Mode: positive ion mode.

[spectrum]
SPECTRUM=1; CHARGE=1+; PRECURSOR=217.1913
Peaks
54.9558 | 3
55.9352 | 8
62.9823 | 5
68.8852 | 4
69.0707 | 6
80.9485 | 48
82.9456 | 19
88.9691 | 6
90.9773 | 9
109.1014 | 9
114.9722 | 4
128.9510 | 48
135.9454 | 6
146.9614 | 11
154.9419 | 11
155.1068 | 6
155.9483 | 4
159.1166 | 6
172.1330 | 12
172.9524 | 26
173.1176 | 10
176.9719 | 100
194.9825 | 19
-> Best ion formula, uncertain: C11H25N2O2+. This ion alone may not settle the call. Some main peaks are unassigned, so the spectrum may be mixed. Observed at 3.7 min.

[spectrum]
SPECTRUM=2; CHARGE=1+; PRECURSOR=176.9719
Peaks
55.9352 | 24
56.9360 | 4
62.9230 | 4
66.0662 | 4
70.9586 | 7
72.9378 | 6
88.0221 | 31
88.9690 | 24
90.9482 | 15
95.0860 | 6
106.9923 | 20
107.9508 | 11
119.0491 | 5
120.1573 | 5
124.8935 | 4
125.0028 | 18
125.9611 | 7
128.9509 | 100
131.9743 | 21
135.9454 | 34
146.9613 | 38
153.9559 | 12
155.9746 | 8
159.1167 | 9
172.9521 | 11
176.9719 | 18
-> Likely inorganic or metal-containing ion. Estimated probability 0.80. Observed at 3.8 min.

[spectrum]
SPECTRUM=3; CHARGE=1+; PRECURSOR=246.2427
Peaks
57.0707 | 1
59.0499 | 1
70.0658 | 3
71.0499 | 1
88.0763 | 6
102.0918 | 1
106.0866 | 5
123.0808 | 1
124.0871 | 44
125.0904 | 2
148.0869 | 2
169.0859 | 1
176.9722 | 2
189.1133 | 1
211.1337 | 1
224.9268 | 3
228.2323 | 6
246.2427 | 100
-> Ion formula C14H32NO2+; adduct and structure open. Observed at 3.7 min.

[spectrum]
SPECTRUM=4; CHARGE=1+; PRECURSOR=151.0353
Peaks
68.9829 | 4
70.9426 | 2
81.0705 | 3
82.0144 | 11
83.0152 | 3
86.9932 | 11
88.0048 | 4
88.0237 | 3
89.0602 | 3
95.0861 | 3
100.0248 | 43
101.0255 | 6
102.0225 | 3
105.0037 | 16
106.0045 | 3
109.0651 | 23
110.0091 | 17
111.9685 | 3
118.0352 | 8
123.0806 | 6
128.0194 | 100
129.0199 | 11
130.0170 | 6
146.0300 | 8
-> Probably not a sample metabolite as such: magnesium adduct ion, MgC5H7N2O2+. Estimated probability 0.79. Observed at 3.7 min.

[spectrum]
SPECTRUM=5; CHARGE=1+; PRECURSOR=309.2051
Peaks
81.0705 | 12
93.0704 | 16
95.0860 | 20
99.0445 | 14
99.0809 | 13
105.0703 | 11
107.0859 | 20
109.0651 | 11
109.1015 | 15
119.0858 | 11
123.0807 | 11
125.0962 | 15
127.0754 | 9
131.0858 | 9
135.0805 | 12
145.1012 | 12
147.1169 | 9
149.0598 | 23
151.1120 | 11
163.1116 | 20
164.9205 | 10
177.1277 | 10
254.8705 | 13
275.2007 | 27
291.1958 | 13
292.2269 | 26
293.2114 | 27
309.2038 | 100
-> Precursor loses H2O to 291.1958. By mass alone: 151.1120 C10H15O+, 147.1169 C11H15+, 145.1012 C11H13+, 135.0805 C9H11O+, 131.0858 C10H11+, 127.0754 C7H11O2+, 125.0962 C8H13O+, 123.0807 C8H11O+, 119.0858 C9H11+, 109.1015 C8H13+, 109.0651 C7H9O+, 107.0859 C8H11+, 105.0703 C8H9+, 99.0809 C6H11O+, 99.0445 C5H7O2+, 95.0860 C7H11+, 93.0704 C7H9+, 81.0705 C6H9+. No confident formula. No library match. Observed at 3.7 min.

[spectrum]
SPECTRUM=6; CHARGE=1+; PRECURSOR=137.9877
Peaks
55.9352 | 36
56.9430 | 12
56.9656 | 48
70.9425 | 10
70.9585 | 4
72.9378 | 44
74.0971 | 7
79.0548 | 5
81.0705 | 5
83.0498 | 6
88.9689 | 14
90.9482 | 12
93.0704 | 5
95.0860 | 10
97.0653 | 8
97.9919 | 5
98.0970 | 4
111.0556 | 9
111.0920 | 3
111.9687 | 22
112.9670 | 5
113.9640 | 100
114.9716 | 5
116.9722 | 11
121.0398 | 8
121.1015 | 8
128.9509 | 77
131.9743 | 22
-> Likely inorganic or metal-containing ion. Estimated probability 0.80. Observed at 3.7 min.

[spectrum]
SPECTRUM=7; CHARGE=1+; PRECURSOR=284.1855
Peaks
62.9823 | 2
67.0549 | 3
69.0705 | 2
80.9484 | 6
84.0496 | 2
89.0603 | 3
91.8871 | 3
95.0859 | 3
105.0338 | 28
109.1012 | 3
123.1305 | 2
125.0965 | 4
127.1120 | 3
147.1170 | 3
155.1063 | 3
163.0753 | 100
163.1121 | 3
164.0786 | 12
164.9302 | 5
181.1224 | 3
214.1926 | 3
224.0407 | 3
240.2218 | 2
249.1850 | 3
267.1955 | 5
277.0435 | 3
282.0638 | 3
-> Likely formula C15H22O4 ([M+NH4]+, ion C15H26NO4+). Some main peaks are unassigned, so the spectrum may be mixed. Observed at 3.7 min.

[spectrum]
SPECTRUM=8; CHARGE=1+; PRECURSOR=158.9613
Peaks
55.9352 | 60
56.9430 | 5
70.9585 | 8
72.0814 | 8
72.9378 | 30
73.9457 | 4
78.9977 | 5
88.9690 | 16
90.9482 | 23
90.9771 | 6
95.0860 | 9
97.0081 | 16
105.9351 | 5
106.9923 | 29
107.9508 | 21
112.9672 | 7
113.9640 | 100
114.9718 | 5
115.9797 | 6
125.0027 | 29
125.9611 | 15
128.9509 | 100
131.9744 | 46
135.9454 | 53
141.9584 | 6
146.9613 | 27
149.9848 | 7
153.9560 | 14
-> Likely inorganic or metal-containing ion. Estimated probability 0.80. Observed at 3.8 min.

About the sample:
Organism: Homo sapiens
Mass spectrometer: Q Exactive
Study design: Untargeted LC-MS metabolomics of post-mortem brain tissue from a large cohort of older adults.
Material: brain tissue
Dataset: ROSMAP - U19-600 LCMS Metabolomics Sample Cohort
Keywords: brain
